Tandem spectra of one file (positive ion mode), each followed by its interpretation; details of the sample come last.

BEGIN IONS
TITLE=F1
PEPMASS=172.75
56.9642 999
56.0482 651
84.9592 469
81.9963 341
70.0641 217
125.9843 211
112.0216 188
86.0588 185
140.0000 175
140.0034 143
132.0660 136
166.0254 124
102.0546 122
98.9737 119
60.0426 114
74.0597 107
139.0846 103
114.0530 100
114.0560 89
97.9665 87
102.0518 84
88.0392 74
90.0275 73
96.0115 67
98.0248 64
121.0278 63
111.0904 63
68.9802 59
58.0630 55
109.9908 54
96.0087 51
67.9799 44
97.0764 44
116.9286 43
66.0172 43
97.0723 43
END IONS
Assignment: Reads as inorganic or metal-containing ion. A better scan would help confirm this. Observed at 2.7 min.

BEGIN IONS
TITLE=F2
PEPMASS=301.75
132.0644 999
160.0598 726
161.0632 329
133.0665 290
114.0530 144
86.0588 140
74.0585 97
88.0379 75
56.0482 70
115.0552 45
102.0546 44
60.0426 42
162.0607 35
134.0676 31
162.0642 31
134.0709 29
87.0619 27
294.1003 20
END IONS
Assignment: Reads as inorganic or metal-containing ion. A better scan would help confirm this. Observed at 2.7 min.

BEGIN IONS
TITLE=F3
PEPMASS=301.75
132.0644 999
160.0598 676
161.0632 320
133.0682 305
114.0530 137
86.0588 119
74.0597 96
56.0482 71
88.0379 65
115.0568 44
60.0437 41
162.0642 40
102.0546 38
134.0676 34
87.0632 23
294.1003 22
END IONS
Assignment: Reads as inorganic or metal-containing ion. A better scan would help confirm this. Observed at 2.7 min.

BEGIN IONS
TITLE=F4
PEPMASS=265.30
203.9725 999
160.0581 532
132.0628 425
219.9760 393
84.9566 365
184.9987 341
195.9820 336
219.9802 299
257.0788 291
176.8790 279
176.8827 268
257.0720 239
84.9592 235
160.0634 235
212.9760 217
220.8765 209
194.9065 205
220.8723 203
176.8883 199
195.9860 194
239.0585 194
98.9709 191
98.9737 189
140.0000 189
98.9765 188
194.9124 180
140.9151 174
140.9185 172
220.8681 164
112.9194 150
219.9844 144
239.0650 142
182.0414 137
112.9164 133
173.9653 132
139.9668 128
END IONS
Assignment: Reads as inorganic or metal-containing ion. A better scan would help confirm this. Observed at 2.7 min.

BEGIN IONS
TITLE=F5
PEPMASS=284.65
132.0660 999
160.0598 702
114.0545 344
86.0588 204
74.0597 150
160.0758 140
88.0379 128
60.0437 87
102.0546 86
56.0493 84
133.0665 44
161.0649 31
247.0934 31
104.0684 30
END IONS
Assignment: Reads as inorganic or metal-containing ion. A better scan would help confirm this. Observed at 2.7 min.

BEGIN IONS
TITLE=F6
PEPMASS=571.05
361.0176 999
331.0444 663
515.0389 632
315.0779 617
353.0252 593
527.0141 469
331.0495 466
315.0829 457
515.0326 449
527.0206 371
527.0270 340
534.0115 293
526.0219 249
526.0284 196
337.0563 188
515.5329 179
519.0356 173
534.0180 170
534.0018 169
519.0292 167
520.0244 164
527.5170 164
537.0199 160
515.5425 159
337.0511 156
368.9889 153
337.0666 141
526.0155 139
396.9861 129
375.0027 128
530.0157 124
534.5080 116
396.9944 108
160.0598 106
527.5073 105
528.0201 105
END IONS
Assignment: Reads as inorganic or metal-containing ion. A better scan would help confirm this. Observed at 2.7 min.

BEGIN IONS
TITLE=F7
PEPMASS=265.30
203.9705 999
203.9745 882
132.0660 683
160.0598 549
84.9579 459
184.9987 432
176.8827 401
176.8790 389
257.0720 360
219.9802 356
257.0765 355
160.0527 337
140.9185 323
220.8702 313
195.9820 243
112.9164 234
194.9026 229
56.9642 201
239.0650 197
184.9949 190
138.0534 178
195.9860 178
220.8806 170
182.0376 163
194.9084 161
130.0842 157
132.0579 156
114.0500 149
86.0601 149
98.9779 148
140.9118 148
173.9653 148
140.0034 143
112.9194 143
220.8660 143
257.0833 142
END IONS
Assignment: Reads as inorganic or metal-containing ion. A better scan would help confirm this. Observed at 2.7 min.

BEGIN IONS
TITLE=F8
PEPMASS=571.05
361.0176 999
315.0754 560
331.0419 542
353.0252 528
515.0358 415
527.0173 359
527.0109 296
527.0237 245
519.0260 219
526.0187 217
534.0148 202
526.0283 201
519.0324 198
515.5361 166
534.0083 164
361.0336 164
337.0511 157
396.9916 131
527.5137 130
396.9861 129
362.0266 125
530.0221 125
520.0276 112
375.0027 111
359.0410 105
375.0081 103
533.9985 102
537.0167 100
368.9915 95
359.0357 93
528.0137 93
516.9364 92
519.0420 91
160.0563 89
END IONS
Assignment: Reads as inorganic or metal-containing ion. A better scan would help confirm this. Observed at 2.7 min.

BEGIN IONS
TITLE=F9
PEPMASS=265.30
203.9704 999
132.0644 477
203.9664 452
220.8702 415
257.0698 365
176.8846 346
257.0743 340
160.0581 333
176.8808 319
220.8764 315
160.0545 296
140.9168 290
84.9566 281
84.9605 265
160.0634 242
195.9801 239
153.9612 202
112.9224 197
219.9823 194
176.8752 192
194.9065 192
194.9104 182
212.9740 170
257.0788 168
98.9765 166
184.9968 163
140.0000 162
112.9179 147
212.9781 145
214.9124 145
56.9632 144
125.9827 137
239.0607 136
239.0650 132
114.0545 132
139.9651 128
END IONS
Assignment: Reads as inorganic or metal-containing ion. A better scan would help confirm this. Observed at 2.7 min.

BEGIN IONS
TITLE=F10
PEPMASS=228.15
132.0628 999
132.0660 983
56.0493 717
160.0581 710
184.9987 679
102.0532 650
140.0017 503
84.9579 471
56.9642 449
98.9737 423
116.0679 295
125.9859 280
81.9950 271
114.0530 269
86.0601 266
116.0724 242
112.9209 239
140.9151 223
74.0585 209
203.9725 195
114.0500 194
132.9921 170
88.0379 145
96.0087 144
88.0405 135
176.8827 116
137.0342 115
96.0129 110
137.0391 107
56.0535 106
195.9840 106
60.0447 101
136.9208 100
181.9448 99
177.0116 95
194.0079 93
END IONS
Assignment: Reads as inorganic or metal-containing ion. A better scan would help confirm this. Observed at 2.7 min.

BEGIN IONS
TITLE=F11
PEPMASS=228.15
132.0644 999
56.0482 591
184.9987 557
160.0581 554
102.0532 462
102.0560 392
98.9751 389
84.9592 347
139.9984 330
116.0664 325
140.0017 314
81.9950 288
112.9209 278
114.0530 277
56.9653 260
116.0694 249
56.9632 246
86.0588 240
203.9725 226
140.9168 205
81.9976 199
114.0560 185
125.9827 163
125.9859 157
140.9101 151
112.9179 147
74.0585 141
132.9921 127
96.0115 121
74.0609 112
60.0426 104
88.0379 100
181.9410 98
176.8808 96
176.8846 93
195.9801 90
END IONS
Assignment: Reads as inorganic or metal-containing ion. A better scan would help confirm this. Observed at 2.7 min.

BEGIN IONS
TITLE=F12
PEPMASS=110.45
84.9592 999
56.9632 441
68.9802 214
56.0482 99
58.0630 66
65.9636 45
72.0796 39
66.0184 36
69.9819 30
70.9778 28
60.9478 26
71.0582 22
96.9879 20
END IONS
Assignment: Reads as inorganic or metal-containing ion. Observed at 2.7 min.

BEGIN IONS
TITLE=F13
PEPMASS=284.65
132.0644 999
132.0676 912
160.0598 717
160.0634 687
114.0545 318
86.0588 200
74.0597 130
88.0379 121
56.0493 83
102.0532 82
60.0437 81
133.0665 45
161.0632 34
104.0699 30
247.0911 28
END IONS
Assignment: Reads as inorganic or metal-containing ion. A better scan would help confirm this. Observed at 2.7 min.

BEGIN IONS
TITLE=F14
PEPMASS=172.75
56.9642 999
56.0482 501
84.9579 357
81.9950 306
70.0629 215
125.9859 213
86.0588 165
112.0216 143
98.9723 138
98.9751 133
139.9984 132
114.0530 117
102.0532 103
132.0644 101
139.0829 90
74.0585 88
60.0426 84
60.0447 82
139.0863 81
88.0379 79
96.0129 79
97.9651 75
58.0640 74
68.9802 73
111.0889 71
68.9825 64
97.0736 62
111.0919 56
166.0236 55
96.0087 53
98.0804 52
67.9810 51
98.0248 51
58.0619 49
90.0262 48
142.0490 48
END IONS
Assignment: Reads as inorganic or metal-containing ion. A better scan would help confirm this. Observed at 2.7 min.

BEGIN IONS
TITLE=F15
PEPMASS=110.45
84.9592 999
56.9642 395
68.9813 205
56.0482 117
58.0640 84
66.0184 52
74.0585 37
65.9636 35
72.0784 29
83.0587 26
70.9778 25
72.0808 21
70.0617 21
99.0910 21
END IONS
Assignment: Reads as inorganic or metal-containing ion. Observed at 2.7 min.

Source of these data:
Source given for the study: Water
Material: drinking water passive sampler extract
Method: in-house method, reversed-phase LC-HRMS
Repository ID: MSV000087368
